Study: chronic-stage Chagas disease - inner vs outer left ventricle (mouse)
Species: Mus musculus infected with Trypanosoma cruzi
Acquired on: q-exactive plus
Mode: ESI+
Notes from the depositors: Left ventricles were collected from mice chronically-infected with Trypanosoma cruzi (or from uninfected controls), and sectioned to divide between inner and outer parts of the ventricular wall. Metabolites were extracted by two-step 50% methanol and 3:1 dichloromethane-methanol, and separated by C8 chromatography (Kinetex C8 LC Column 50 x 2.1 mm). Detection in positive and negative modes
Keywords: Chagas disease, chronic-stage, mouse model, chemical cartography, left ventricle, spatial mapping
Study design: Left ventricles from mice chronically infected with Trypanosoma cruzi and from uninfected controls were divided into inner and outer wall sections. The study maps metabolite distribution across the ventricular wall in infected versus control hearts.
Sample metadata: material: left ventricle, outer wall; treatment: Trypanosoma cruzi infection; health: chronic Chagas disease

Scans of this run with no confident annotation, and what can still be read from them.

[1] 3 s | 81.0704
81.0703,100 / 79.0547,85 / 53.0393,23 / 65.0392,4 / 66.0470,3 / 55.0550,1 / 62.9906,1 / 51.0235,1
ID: Precursor loses C2H4 to 53.0393. Small ions: 79.0547 C6H7+, 53.0393 C4H5+. No formula scored well. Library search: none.

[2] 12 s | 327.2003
89.0601,100 (C4H9O2+) / 133.0859,51 / 91.0545,24 (C7H7+) / 327.1985,19 (precursor) / 57.0706,13 (C4H9+) / 177.1119,11 / 71.0861,7 (C5H11+) / 105.0701,4 (C8H9+) / 185.0266,4 / 87.0445,3 / 85.1017,3 / 171.0107,3 / 283.1746,2 / 239.1479,2 / 107.0493,1 / 119.0857,1 / 107.0706,1 / 199.0423,1 / 159.0115,1 / 73.0653,1 / 69.0705,1 / 117.0699,1 / 81.0703,1 / 55.0550,1 / 131.0858,1
ID: [M+H]+ of C14H30O8; probably heptaethylene glycol, OCCOCCOCCOCCOCCOCCOCCO or a near isomer.
Possible structures for C14H30O8 [M+H]+ (probability): 0.42 heptaethylene glycol, OCCOCCOCCOCCOCCOCCOCCO | 0.58 other

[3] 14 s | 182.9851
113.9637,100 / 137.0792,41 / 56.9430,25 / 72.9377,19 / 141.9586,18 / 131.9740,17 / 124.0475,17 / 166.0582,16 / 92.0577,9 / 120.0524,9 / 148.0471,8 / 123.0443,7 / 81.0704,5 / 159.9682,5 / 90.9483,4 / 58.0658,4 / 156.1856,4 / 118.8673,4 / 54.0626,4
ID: Likely iron adduct ion: FeC5H7N2O2+. This scan alone may not settle the call.

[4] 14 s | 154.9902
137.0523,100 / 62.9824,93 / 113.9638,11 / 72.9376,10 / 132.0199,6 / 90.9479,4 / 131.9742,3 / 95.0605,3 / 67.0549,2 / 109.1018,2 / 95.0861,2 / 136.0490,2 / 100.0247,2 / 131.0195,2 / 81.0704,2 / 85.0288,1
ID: Likely inorganic or metal-containing ion. This scan alone may not settle the call.

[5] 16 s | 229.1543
229.1542,100 (precursor) / 142.0862,29 (C7H12NO2+ (loss of C4H9NO)) / 70.0657,28 (C4H8N+ pyrrolinium (proline/pyrrolidine immonium)) / 60.0814,6 (C3H10N+ protonated trimethylamine) / 58.0658,5 (C3H8N+) / 114.0550,3 (C5H8NO2+) / 124.0757,3 (C7H10NO+) / 114.0915,2 (C6H12NO+) / 170.0811,1 / 96.0811,1 / 116.0708,1 / 59.0736,1 / 68.0501,1 / 98.0603,1 / 126.0911,1
ID: Likely Tmap, CC(C(=O)N1CCCC1C(=O)[O-])[N+](C)(C)C (C11H21N2O3, [M]+). Likely class: Carboxylic acids and derivatives.
Possible structures for C11H20N2O3 [M]+ (probability): 0.70 Tmap, CC(C(=O)N1CCCC1C(=O)[O-])[N+](C)(C)C | 0.30 other

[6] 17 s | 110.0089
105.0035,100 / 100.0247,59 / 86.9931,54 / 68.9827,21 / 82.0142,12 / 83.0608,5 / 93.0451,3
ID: Likely magnesium adduct ion: MgC3H4NO2+.

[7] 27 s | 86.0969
86.0968,100 (precursor) / 69.0704,48 (C5H9+ (loss of NH3)) / 57.0580,12 / 69.0340,12 / 58.0659,7 (C3H8N+ (loss of C2H4)) / 56.0501,4 (C3H6N+ (loss of C2H6)) / 53.0028,2 / 68.0500,2 / 76.0627,1
ID: Likely formula C5H11N ([M+H]+, ion C5H12N+).
Possible structures for C5H11N [M+H]+ (probability): 0.15 pentan-2-imine, CCCC(C)=N | 0.10 Piperidine, C1CCNCC1 | 0.75 other

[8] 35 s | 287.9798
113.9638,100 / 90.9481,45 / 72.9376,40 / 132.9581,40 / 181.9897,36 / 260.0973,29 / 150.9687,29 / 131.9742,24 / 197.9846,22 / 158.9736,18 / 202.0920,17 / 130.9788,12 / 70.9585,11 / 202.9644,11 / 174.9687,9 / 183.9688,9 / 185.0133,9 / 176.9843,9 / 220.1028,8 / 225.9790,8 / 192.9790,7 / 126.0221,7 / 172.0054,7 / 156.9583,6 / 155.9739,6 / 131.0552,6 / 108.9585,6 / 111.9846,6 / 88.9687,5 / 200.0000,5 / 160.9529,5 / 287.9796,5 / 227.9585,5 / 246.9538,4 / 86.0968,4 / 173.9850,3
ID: Likely inorganic or metal-containing ion.

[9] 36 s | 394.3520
200.2371,100 (C13H30N+) / 195.1226,56 (C8H19O5+) / 89.0601,39 / 133.0860,16 / 57.0706,10 (C4H9+) / 70.0657,2 / 151.0960,2 / 199.9907,2 / 107.0704,2 / 181.9791,2 / 316.1000,2 / 375.9791,2 / 76.0218,2 / 71.0861,2 / 173.8140,2 / 136.0611,2 / 179.0322,2 / 106.8807,1 / 359.2078,1 / 262.8462,1
ID: Best ion formula, uncertain: C21H48NO5+.

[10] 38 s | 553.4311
89.0601,100 (C4H9O2+) / 133.0859,59 / 177.1116,24 / 371.2284,14 (C16H35O9+) / 283.1736,3 / 87.0446,2 / 232.2279,2 / 127.8800,2 / 393.4507,2 / 125.8313,2 / 377.0139,2 / 245.9986,2 / 57.0707,2 / 272.0852,2
ID: Likely formula C29H60O9 ([M+H]+, ion C29H61O9+).
Possible structures for C29H60O9 [M+H]+ (probability): 0.14 CCCCCCCCCCCC(C)OCCOCCOCCOCCOCCOCCOCCOCCO | 0.11 CCCCCCCCCCCCCOCCOCCOCCOCCOCCOCCOCCOCCO | 0.75 other

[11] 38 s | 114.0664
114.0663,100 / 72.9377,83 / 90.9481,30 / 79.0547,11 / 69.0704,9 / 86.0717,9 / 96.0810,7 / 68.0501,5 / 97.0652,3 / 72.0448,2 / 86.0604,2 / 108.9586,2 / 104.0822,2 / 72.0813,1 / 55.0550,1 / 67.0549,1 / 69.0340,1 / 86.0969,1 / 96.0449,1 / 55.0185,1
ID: Best ion formula, uncertain: C4H8N3O+.

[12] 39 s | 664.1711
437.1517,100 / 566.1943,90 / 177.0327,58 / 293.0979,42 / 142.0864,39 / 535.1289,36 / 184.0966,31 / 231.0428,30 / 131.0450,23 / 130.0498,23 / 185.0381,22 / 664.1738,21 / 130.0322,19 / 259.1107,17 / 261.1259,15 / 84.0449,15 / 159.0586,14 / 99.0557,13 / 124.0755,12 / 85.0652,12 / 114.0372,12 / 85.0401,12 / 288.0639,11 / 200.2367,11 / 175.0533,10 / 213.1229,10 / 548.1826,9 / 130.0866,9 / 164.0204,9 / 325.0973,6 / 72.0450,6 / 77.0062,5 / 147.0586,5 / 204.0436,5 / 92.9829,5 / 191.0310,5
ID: Precursor loses H3PO4 to 566.1943, C5H7NO3 to 535.1289. Small ions: 142.0864 C7H12NO2+, 130.0866 C6H12NO2+, 130.0498 C5H8NO3+, 99.0557 C4H7N2O+, 85.0652 C5H9O+, 85.0401 C3H5N2O+, 84.0449 C4H6NO+, 72.0450 C3H6NO+. No formula scored well. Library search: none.

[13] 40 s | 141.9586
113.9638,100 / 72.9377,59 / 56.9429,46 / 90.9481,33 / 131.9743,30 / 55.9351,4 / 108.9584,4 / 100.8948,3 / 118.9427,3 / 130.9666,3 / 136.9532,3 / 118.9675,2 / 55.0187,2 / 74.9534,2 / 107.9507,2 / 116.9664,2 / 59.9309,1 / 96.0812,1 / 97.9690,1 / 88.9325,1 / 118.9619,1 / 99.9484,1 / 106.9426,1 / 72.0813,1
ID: Likely inorganic or metal-containing ion.

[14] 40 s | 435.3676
89.0601,100 / 239.1487,52 (C10H23O6+) / 133.0858,51 / 177.1117,6 / 151.0972,4 / 136.0628,3 / 119.1346,3 / 123.9856,3
ID: [M+H]+ of C24H50O6; a weak lead is CCCCCCCCCCCCCCOCCOCCOCCOCCOCCO or something close to it. Likely class: Organooxygen compounds.
Possible structures for C24H50O6 [M+H]+ (probability): 0.33 CCCCCCCCCCCCCCOCCOCCOCCOCCOCCO | 0.03 CCCCCCCCCCCCC(C)OCCOCCOCCOCCOCCO (in silico) | 0.64 other

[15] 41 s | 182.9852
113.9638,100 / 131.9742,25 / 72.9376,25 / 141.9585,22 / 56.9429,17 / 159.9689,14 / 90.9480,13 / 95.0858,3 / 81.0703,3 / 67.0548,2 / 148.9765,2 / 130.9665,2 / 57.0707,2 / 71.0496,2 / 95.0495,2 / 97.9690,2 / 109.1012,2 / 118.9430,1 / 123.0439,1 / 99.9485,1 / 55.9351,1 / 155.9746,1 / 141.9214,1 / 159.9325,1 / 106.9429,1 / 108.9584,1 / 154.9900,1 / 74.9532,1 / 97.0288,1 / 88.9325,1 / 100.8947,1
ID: Likely inorganic or metal-containing ion.

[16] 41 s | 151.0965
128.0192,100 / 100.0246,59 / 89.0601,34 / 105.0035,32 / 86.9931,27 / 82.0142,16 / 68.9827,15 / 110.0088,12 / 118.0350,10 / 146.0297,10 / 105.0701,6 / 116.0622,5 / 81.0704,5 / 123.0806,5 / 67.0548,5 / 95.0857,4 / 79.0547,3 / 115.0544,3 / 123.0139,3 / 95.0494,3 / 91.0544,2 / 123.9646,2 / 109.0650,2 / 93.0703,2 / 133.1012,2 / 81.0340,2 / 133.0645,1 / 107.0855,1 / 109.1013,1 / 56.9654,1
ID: The ion is C6H15O4+. Much of the strong signal is not assigned to this ion.
